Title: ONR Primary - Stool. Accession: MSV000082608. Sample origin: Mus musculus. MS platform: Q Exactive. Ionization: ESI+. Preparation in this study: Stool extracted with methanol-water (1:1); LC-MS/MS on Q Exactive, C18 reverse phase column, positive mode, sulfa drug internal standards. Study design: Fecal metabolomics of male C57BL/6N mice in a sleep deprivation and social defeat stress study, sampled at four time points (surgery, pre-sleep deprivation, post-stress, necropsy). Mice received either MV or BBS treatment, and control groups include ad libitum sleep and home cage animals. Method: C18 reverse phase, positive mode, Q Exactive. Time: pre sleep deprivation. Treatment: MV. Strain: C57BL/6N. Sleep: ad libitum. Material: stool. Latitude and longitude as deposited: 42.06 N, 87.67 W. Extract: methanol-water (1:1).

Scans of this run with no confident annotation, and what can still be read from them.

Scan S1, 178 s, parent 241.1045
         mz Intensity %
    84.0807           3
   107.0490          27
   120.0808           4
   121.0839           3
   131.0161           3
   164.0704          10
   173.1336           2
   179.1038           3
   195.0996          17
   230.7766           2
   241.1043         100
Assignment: Precursor loses CH2O2 to 195.0996. By mass alone: 120.0808 C8H10N+, 84.0807 C5H10N+.

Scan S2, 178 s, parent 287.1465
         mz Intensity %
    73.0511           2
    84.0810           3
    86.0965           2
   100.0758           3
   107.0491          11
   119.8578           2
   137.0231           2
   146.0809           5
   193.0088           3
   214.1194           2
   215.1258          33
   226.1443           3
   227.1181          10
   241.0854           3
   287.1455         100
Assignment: By mass alone: 107.0491 C7H7O+, 100.0758 C5H10NO+, 86.0965 C5H12N+, 84.0810 C5H10N+.

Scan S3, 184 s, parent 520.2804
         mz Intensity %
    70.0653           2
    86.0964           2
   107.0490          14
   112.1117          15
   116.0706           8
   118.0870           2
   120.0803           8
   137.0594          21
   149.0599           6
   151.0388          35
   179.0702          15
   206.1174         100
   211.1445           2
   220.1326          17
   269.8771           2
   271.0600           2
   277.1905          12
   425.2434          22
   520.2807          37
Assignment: Best ion formula, uncertain: C30H38N3O5+. This scan alone may not settle the call. Confidence 0.84.
Annotated peaks: 107.0490: C7H7O+; 112.1117: C7H14N+; 116.0706: C5H10NO2+; 120.0803: C8H10N+; 137.0594: C8H9O2+; 149.0599: C9H9O2+; 151.0388: C8H7O3+; 179.0702: C10H11O3+; 206.1174: C12H16NO2+; 220.1326: C13H18NO2+; 277.1905: C16H25N2O2+; 425.2434: C25H33N2O4+; 520.2807: C30H38N3O5+ (precursor)

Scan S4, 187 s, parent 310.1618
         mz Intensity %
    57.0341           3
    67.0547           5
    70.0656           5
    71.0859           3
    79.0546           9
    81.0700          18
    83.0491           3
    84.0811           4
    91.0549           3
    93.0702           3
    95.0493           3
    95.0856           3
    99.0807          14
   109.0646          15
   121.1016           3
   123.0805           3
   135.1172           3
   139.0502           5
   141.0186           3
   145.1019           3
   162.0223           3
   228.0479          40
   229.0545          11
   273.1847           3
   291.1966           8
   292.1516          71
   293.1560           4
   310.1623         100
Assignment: Likely formula C14H25NO5 ([M+Na]+, ion C14H25NNaO5+). This ion alone may not settle the call. Confidence 0.89.
Annotated peaks: 67.0547: C5H7+; 70.0656: C4H8N+; 71.0859: C5H11+; 79.0546: C6H7+; 81.0700: C6H9+; 83.0491: C5H7O+; 84.0811: C5H10N+; 91.0549: C7H7+; 93.0702: C7H9+; 95.0856: C7H11+; 99.0807: C6H11O+; 109.0646: C7H9O+; 123.0805: C8H11O+; 141.0186: C6H5O4+; 145.1019: C11H13+; 292.1516: C14H23NNaO4+; 310.1623: C14H25NNaO5+ (precursor)

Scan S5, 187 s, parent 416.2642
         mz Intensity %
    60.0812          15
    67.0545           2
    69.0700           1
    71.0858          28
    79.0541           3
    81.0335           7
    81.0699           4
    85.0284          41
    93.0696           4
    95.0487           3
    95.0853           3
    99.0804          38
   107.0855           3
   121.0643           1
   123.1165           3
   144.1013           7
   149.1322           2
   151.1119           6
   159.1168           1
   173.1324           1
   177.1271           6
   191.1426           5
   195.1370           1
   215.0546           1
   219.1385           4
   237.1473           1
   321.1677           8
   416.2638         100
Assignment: A weak lead: CAR 14:2;O3, C21H37NO7, [M+H]+. This scan alone may not settle the call. Confidence 0.55.
Annotated peaks: 60.0812: C3H10N+; 67.0545: C5H7+; 71.0858: C5H11+; 79.0541: C6H7+; 81.0335: C5H5O+; 81.0699: C6H9+; 85.0284: C4H5O2+; 93.0696: C7H9+; 95.0487: C6H7O+; 95.0853: C7H11+; 99.0804: C6H11O+; 107.0855: C8H11+; 123.1165: C9H15+; 144.1013: C7H14NO2+; 149.1322: C11H17+; 151.1119: C10H15O+; 177.1271: C12H17O+; 191.1426: C13H19O+; 219.1385: C14H19O2+; 416.2638: C21H38NO7+ (precursor)

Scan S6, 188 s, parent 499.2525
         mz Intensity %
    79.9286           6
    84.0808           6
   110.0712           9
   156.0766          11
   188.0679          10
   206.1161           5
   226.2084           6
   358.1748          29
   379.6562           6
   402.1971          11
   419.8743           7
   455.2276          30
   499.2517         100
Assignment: Likely formula C24H36N4O6 ([M+Na]+, ion C24H36N4NaO6+). Confidence 0.89.
Annotated peaks: 84.0808: C5H10N+; 110.0712: C5H8N3+; 156.0766: C6H10N3O2+; 188.0679: C9H11NNaO2+; 206.1161: C10H14N4O+•; 499.2517: C24H36N4NaO6+ (precursor)
Chance of each structure for C24H36N4O6 [M+Na]+: 10% CCC(C)C(N)C(=O)NC(C(=O)NC(Cc1ccccc1)C(=O)N1CCCC1C(=O)O)C(C)O (in silico); 4% CCC(C)C(NC(=O)C(N)C(C)O)C(=O)NC(Cc1ccccc1)C(=O)N1CCCC1C(=O)O (in silico); 86% other

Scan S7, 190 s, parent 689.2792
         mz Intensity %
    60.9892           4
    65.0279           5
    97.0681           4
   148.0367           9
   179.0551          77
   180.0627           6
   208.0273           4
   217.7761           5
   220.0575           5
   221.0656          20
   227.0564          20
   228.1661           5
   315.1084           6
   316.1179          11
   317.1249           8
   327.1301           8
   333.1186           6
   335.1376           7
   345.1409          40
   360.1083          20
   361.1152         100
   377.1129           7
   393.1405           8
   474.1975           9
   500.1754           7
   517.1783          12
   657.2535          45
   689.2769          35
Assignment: Best ion formula, uncertain: C34H42N4NaO10+. Confidence 0.59.
Annotated peaks: 148.0367: C6H7NNaO2+; 179.0551: C6H11O6+; 180.0627: C7H11NNaO3+; 220.0575: C9H11NNaO4+; 221.0656: C8H13O7+; 227.0564: C11H7N4O2+; 315.1084: C15H15N4O4+; 316.1179: C17H18NO5+; 327.1301: C13H19N4O6+; 360.1083: C18H18NO7+; 377.1129: C21H17N2O5+; 517.1783: C23H30N2NaO10+; 657.2535: C33H38N4NaO9+; 689.2769: C34H42N4NaO10+ (precursor)
Chance of each structure for C34H42N4O10 [M+Na]+: 14% COC(=O)C1C(=O)c2c([nH]c(CC3NC(=O)C(C)=C3CCO)c2C)C1c1[nH]c(CC2NC(=O)C(C(O)CO)=C2C)c(C)c1CCC(=O)O (in silico); 86% other

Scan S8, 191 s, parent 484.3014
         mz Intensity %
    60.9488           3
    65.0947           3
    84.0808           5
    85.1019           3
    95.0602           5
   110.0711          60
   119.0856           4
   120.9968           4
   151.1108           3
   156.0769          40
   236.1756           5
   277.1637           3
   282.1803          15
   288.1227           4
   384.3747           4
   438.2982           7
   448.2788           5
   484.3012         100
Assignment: Best ion formula, uncertain: C24H42N3O7+. Confidence 0.62.
Annotated peaks: 84.0808: C5H10N+; 85.1019: C6H13+; 95.0602: C5H7N2+; 110.0711: C5H8N3+; 119.0856: C9H11+; 151.1108: C10H15O+; 156.0769: C6H10N3O2+; 236.1756: C13H22N3O+; 277.1637: C13H25O6+; 282.1803: C14H24N3O3+; 448.2788: C24H38N3O5+; 484.3012: C24H42N3O7+ (precursor)
